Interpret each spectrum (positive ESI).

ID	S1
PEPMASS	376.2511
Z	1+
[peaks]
58.0656;1
67.0546;1
69.0700;1
81.0701;2
93.0699;1
95.0856;1
121.1012;2
135.1173;1
140.0377;100 = C3H10NO3S+
141.0411;1
376.2513;13 = C19H38NO4S+ (precursor)
END
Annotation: Likely 2-[[(Z)-hexadec-9-enoyl]-methylamino]ethanesulfonic acid, CCCCCCC=CCCCCCCCC(=O)N(C)CCS(=O)(=O)O or a close isomer (C19H37NO4S, [M+H]+). (p = 0.76). Retention time: 3.7 min.
Structure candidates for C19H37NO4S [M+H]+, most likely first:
- 2-[[(Z)-hexadec-9-enoyl]-methylamino]ethanesulfonic acid, CCCCCCC=CCCCCCCCC(=O)N(C)CCS(=O)(=O)O (0.76)
- other (0.24)

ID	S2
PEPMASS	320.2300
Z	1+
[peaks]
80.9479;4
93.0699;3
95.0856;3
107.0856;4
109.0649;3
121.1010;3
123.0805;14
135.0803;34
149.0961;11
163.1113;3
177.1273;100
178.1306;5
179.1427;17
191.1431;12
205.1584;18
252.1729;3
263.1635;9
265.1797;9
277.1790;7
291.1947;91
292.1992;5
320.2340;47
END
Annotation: By mass alone: 123.0805 C8H11O+. No formula scored well. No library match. Retention time: 5.3 min.

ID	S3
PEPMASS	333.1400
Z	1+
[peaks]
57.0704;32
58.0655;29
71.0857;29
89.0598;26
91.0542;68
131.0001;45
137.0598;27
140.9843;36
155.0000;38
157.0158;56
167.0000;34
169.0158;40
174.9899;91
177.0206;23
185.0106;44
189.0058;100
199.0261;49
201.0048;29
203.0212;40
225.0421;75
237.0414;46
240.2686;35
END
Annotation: By mass alone: 91.0542 C7H7+, 89.0598 C4H9O2+, 71.0857 C5H11+, 58.0655 C3H8N+, 57.0704 C4H9+. Possible markers: 91.0542 (benzyl or tropylium), 89.0598 (polyethylene glycol unit). No formula scored well. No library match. Retention time: 4.9 min.

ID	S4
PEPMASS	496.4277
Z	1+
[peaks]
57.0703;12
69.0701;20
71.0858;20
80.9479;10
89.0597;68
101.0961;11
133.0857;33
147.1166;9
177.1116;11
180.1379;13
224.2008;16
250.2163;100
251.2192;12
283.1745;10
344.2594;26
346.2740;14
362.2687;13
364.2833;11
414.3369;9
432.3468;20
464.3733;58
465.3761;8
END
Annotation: By mass alone: 147.1166 C11H15+, 133.0857 C6H13O3+, 101.0961 C6H13O+, 89.0597 C4H9O2+, 71.0858 C5H11+, 69.0701 C5H9+, 57.0703 C4H9+. Possible markers: 133.0857 (polyethylene glycol unit), 89.0597 (polyethylene glycol unit). No formula scored well. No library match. Retention time: 5.4 min.

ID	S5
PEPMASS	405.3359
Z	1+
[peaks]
50.9960;5
73.0286;9 = C3H5O2+
115.9302;6
123.0804;25 = C8H11O+
151.1117;27 = C10H15O+
238.9130;7
349.2734;13 = C22H37O3+ (loss of C4H8)
405.3359;100 = C26H45O3+ (precursor)
END
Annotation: C26H45O3+; most likely C26H44O3 as [M+H]+. No structure assigned. A better scan would help confirm this. (p = 0.74). Retention time: 6.1 min.
Structure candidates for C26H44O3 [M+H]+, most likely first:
- CCCCCc1oc(C=CCCCCCCCCCCCCC(=O)O)c(C)c1C (in silico) (0.16)
- other (0.84)

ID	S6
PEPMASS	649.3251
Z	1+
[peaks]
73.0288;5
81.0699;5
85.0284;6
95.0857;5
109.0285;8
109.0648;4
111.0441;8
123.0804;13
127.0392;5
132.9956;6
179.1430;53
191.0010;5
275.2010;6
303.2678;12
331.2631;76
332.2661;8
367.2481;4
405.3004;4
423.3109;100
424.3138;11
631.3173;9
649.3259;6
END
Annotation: By mass alone: 127.0392 C6H7O3+, 123.0804 C8H11O+, 111.0441 C6H7O2+, 109.0285 C6H5O2+, 95.0857 C7H11+, 85.0284 C4H5O2+. No formula scored well. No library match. Retention time: 3.8 min.

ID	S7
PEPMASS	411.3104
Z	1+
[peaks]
57.0339;47 = C3H5O+
57.0703;90 = C4H9+
59.0494;3
59.0606;3
69.0703;18 = C5H9+
71.0858;89 = C5H11+
75.0443;100 = C3H7O2+
80.9479;26
81.0699;5 = C6H9+
82.9451;6
83.0856;12 = C6H11+
85.1013;50 = C6H13+
86.0966;5
97.1012;12 = C7H13+
98.9841;47
99.1163;3
111.1168;4 = C8H15+
125.1328;3
126.9760;3
137.0599;12 = C8H9O2+
232.0798;4
239.1212;3
END
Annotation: C24H43O5+; most likely C24H42O5 as [M+H]+. No structure assigned. (p = 0.83). Retention time: 5.3 min.

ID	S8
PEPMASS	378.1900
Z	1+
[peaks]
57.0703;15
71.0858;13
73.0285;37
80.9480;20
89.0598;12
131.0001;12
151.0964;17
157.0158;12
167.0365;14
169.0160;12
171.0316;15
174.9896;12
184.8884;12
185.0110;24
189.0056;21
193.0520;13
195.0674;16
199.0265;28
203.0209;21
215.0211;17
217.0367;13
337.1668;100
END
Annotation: By mass alone: 89.0598 C4H9O2+, 73.0285 C3H5O2+, 71.0858 C5H11+, 57.0703 C4H9+. No formula scored well. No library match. Retention time: 5.5 min.

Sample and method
Source given for the study: environmental samples
MS platform: Q Exactive
Preparation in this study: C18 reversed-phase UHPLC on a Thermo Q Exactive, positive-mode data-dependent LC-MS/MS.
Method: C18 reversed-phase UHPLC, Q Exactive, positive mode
Dataset: EMP 500 Metabolomics
Accession: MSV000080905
